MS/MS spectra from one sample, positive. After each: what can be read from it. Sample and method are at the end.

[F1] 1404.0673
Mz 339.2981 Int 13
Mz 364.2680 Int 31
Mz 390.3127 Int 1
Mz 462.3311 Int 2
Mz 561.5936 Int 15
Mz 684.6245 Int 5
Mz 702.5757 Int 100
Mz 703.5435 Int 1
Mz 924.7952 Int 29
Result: Composition C78H153N2O14P2+; not identified further. This ion alone may not settle the call. Some main peaks are unassigned, so the spectrum may be mixed. It comes off at 57.8 min.

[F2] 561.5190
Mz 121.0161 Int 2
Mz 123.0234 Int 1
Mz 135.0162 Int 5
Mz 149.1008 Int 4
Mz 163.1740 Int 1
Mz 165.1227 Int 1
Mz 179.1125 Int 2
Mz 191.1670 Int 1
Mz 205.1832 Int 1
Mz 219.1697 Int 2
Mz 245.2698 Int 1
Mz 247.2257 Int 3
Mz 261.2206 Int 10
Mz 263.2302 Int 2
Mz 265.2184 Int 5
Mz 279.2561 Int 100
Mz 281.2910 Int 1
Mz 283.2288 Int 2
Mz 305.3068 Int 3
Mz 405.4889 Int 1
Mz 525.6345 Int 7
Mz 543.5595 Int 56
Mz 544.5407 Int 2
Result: Best ion formula, uncertain: C37H69O3+. A better scan would help confirm this. Some main peaks are unassigned, so the spectrum may be mixed. It comes off at 57.8 min.

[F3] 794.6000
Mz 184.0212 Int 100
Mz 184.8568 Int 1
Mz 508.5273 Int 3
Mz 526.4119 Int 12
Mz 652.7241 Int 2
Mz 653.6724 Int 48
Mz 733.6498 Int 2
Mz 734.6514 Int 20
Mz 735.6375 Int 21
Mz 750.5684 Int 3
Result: Best ion formula, uncertain: C46H85NO7P+. A better scan would help confirm this. Some main peaks are unassigned, so the spectrum may be mixed. It comes off at 57.8 min.

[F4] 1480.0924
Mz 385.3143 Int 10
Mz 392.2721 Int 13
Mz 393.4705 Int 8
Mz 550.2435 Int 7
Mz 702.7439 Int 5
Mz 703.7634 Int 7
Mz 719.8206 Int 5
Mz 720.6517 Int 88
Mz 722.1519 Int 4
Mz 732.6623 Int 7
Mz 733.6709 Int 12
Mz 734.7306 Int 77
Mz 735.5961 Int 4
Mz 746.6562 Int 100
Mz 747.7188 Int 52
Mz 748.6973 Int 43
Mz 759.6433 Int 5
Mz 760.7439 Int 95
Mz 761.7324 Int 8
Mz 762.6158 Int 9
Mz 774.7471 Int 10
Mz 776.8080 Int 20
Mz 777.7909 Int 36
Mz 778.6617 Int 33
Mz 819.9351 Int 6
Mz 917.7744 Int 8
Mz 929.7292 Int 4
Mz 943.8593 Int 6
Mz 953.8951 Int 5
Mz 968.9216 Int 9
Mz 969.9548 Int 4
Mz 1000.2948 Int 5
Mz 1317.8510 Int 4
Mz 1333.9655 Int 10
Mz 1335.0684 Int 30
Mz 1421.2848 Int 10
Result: Best ion formula, uncertain: C84H157N2O14P2+. This ion alone may not settle the call. Some main peaks are unassigned, so the spectrum may be mixed. It comes off at 57.9 min.

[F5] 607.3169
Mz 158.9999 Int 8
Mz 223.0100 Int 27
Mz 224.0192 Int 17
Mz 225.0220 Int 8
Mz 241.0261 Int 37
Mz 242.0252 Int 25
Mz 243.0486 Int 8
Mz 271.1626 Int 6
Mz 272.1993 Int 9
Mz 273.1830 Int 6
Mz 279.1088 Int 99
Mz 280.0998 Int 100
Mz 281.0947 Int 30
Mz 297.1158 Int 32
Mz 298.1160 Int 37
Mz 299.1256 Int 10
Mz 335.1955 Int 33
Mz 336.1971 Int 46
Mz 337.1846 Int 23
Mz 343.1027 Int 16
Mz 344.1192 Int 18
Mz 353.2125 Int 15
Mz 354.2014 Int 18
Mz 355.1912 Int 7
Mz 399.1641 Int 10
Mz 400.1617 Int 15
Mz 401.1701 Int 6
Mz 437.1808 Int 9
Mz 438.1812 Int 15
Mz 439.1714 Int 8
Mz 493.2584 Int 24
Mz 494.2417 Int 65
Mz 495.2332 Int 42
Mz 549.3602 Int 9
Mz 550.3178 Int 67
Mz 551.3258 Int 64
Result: Best ion formula, uncertain: C33H51O6P2+. What was isolated is the M+2 isotope of that ion. It comes off at 57.9 min.

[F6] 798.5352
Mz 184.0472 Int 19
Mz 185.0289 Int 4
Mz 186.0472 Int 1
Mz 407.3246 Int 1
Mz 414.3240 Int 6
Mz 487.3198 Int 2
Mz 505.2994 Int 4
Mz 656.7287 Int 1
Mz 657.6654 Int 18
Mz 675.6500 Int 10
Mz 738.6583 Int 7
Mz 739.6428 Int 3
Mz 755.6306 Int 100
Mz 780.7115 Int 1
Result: Composition C45H78NNaO7P+; not identified further. A better scan would help confirm this. Some main peaks are unassigned, so the spectrum may be mixed. It comes off at 58.0 min.

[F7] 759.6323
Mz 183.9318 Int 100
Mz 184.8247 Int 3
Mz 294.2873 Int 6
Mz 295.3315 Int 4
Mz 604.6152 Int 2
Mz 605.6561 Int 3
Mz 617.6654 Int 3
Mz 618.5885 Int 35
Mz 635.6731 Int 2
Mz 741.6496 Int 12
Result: Best ion formula, uncertain: C43H88N2O6P+. A better scan would help confirm this. Some main peaks are unassigned, so the spectrum may be mixed. It comes off at 58.0 min.

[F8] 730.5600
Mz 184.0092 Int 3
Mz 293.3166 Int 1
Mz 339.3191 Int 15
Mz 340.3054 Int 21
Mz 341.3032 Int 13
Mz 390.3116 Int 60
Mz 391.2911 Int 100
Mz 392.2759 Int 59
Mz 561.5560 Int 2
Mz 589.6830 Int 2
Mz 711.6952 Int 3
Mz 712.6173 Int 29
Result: Best ion formula, uncertain: C41H79NO7P+. What was isolated is the M+2 isotope of that ion. It comes off at 58.1 min.

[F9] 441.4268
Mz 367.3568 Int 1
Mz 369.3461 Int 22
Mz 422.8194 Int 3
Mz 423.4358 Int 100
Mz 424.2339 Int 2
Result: Best ion formula, uncertain: C28H57O3+. This ion alone may not settle the call. Some main peaks are unassigned, so the spectrum may be mixed. It comes off at 58.1 min.

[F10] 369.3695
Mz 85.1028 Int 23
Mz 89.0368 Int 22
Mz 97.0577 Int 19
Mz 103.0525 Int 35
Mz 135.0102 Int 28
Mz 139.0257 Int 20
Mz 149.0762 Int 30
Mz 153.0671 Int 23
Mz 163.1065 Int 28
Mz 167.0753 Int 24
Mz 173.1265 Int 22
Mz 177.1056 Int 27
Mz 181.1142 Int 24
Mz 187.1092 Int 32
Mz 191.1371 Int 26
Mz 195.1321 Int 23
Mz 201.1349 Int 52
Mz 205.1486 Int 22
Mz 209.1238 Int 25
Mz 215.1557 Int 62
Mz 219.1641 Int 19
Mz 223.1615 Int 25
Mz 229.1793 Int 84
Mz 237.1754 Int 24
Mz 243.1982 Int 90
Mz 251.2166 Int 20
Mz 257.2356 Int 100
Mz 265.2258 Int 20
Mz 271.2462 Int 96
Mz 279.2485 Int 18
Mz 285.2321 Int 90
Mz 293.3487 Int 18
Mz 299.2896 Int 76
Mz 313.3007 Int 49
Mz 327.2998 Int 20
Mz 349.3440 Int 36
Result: Best ion formula, uncertain: C24H49O2+. A better scan would help confirm this. Some main peaks are unassigned, so the spectrum may be mixed. It comes off at 58.1 min.

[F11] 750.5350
Mz 93.0693 Int 1
Mz 95.0848 Int 4
Mz 97.0641 Int 2
Mz 97.1005 Int 2
Mz 107.0849 Int 1
Mz 109.1006 Int 3
Mz 111.1163 Int 1
Mz 120.9656 Int 24
Mz 121.1006 Int 3
Mz 123.1163 Int 2
Mz 133.1007 Int 2
Mz 135.1163 Int 2
Mz 145.9972 Int 7 (C2H6NNaO3P+)
Mz 149.1322 Int 1
Mz 161.1320 Int 1
Mz 164.0078 Int 61 (C2H8NNaO4P+)
Mz 176.9916 Int 1
Mz 184.0727 Int 45
Mz 185.0763 Int 19
Mz 186.0771 Int 17
Mz 187.0804 Int 4
Mz 265.2513 Int 3
Mz 287.2723 Int 3
Mz 305.2826 Int 9 (C21H37O+)
Mz 361.2728 Int 1
Mz 387.2881 Int 3
Mz 412.2572 Int 7 (C20H40NNaO4P+)
Mz 425.2406 Int 1
Mz 441.2362 Int 15 (C21H39NaO6P+)
Mz 443.2514 Int 3
Mz 459.2449 Int 2
Mz 587.5380 Int 26 (C39H71O3+)
Mz 609.5192 Int 26 (C39H70NaO3+)
Mz 627.5299 Int 4
Mz 707.4963 Int 100 (C39H73NaO7P+ (C2H5N lost))
Mz 750.5369 Int 28 (C41H78NNaO7P+ (precursor))
Result: Composition C41H78NNaO7P+; not identified further. A better scan would help confirm this. (p = 0.92). It comes off at 58.1 min.

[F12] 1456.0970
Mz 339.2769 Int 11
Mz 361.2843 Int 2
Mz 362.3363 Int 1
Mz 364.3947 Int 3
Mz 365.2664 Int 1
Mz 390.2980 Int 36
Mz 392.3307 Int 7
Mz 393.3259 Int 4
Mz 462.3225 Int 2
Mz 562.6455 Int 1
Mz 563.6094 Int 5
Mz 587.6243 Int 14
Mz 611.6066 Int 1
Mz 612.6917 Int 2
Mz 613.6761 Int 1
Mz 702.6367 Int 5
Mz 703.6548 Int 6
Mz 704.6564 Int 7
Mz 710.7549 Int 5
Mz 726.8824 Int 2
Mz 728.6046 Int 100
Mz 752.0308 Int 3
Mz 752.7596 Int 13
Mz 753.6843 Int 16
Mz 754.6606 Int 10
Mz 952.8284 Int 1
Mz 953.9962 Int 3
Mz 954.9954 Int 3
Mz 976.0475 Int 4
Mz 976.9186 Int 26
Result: Best ion formula, uncertain: C82H157N2O14P2+. This ion alone may not settle the call. Some main peaks are unassigned, so the spectrum may be mixed. It comes off at 58.2 min.

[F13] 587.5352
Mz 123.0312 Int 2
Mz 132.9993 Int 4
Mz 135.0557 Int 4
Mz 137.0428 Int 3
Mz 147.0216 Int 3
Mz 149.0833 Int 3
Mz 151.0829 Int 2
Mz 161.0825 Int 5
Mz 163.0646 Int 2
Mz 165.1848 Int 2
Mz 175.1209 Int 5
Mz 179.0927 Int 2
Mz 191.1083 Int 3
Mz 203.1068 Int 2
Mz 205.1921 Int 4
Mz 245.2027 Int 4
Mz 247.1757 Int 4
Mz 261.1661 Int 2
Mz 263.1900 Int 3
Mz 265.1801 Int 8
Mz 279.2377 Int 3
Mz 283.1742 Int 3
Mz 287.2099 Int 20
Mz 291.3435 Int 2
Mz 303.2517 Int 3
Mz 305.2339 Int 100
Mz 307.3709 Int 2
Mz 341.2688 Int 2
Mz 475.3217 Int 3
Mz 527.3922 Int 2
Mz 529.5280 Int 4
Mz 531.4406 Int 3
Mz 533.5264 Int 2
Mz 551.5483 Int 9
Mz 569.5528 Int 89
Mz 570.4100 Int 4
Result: Best ion formula, uncertain: C39H71O3+. A better scan would help confirm this. Some main peaks are unassigned, so the spectrum may be mixed. It comes off at 58.2 min.

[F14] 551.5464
Mz 95.0849 Int 1
Mz 267.2786 Int 8 (C17H35N2+)
Mz 268.2625 Int 61 (C17H34NO+)
Mz 281.2944 Int 13 (C18H37N2+)
Mz 282.2780 Int 99 (C18H36NO+)
Mz 285.2888 Int 4
Mz 295.3098 Int 13 (C19H39N2+)
Mz 296.2937 Int 100 (C19H38NO+)
Mz 299.3044 Int 6 (C18H39N2O+)
Mz 309.3255 Int 8 (C20H41N2+)
Mz 310.3093 Int 63 (C20H40NO+)
Mz 313.3203 Int 6 (C19H41N2O+)
Mz 327.3359 Int 3
Result: [M+H]+ of C35H70N2O2; a weak lead is N-[2-(hexadecanoylamino)ethyl]heptadecanamide, CCCCCCCCCCCCCCCCC(=O)NCCNC(=O)CCCCCCCCCCCCCCC or something close to it. Likely class: Fatty Acyls. (p = 0.57). It comes off at 58.4 min.
Candidates for C35H70N2O2 [M+H]+, with the chance of each: 0.57 N-[2-(hexadecanoylamino)ethyl]heptadecanamide, CCCCCCCCCCCCCCCCC(=O)NCCNC(=O)CCCCCCCCCCCCCCC; 0.08 N-[3-(hexadecanoylamino)propyl]hexadecanamide, CCCCCCCCCCCCCCCC(=O)NCCCNC(=O)CCCCCCCCCCCCCCC; 0.35 other

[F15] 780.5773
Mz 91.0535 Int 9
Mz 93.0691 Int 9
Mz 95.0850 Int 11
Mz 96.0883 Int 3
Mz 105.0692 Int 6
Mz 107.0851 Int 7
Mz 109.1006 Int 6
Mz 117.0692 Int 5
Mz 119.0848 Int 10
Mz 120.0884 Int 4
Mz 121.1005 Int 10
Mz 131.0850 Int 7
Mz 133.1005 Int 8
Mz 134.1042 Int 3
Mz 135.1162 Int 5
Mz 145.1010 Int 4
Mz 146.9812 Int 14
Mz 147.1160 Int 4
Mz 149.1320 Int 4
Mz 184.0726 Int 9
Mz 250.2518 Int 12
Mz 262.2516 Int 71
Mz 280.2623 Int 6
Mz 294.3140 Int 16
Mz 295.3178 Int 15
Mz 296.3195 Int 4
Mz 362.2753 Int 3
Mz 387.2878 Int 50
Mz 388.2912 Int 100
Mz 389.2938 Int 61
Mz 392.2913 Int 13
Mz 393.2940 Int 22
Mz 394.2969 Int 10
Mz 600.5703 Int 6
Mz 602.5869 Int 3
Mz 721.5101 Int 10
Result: Best ion formula, uncertain: C45H81NO7P+. What was isolated is the M+2 isotope of that ion. (p = 0.56). It comes off at 58.5 min.

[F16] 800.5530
Mz 91.0536 Int 2
Mz 93.0693 Int 2
Mz 95.0849 Int 4 (C7H11+)
Mz 97.0642 Int 3
Mz 97.1006 Int 2
Mz 107.0850 Int 2
Mz 109.1007 Int 3
Mz 120.9656 Int 37
Mz 121.1007 Int 4 (C9H13+)
Mz 123.1163 Int 2
Mz 124.9993 Int 2
Mz 131.0851 Int 2
Mz 135.1164 Int 4
Mz 145.9973 Int 9 (C2H6NNaO3P+)
Mz 164.0078 Int 57 (C2H8NNaO4P+)
Mz 176.9917 Int 5 (C3H7NaO5P+)
Mz 184.0727 Int 100
Mz 185.0764 Int 6
Mz 186.0770 Int 4
Mz 307.2986 Int 21 (C21H39O+)
Mz 308.3019 Int 2
Mz 414.2733 Int 5 (C20H42NNaO4P+)
Mz 427.2563 Int 3
Mz 445.2673 Int 7 (C21H43NaO6P+)
Mz 463.2202 Int 2
Mz 489.2361 Int 26 (C25H39NaO6P+)
Mz 490.2391 Int 4
Mz 637.5536 Int 11 (C43H73O3+)
Mz 638.5565 Int 3
Mz 659.5350 Int 43
Mz 660.5388 Int 10
Mz 677.5452 Int 7
Mz 678.5500 Int 2
Mz 757.5110 Int 53 (C43H75NaO7P+ (C2H5N lost))
Mz 758.5152 Int 13
Mz 800.5518 Int 5 (C45H80NNaO7P+ (precursor))
Result: Best ion formula, uncertain: C45H80NNaO7P+. (p = 0.74). It comes off at 58.5 min.

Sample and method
Species: Homo sapiens
Instrument: LTQ Orbitrap Velos
Preparation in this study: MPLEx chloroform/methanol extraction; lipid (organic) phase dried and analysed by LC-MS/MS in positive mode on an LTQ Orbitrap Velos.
This injection: treatment: MERS-CoV expressing RFP infection; material: Calu-3 2B4 cells; method: lipidomics, positive mode; time: 18 hours
Title: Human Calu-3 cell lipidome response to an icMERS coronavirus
